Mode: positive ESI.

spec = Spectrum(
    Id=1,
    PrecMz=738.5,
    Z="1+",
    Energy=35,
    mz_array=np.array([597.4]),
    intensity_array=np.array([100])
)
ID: Best ion formula, uncertain: C41H73NO8P+. A better scan would help confirm this. Confidence 0.70. Elutes at 2926 s.

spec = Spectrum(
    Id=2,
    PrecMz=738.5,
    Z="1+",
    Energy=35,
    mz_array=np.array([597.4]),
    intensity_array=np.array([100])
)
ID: Best ion formula, uncertain: C41H73NO8P+. A better scan would help confirm this. Confidence 0.70. Elutes at 2927 s.

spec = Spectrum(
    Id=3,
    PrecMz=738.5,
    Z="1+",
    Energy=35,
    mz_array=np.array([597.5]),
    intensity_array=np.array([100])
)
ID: Best ion formula, uncertain: C41H73NO8P+. A better scan would help confirm this. Confidence 0.70. Elutes at 2924 s.

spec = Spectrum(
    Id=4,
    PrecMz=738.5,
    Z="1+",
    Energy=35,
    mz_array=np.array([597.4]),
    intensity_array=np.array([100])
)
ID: Best ion formula, uncertain: C41H73NO8P+. A better scan would help confirm this. Confidence 0.70. Elutes at 2917 s.

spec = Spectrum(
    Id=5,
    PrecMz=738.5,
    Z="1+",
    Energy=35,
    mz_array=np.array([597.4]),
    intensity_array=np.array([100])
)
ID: Best ion formula, uncertain: C41H73NO8P+. A better scan would help confirm this. Elutes at 2919 s.

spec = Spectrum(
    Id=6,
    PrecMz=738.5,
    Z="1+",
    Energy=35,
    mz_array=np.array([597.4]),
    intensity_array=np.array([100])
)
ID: Best ion formula, uncertain: C41H73NO8P+. A better scan would help confirm this. Confidence 0.70. Elutes at 2915 s.

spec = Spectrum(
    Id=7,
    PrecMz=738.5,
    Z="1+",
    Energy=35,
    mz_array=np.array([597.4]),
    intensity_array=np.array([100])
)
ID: Best ion formula, uncertain: C41H73NO8P+. A better scan would help confirm this. Confidence 0.70. Elutes at 2922 s.

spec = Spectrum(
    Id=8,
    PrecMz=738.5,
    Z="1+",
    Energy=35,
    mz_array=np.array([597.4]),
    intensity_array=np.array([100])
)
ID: Best ion formula, uncertain: C41H73NO8P+. A better scan would help confirm this. Confidence 0.70. Elutes at 2921 s.

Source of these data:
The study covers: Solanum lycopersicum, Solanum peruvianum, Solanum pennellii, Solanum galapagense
Instrument: LTQ-FT (Thermo Fisher Scientific)
Sample metadata: cultivar: Micro-Tom; tissue: fruit; organism: Solanum lycopersicum
Project: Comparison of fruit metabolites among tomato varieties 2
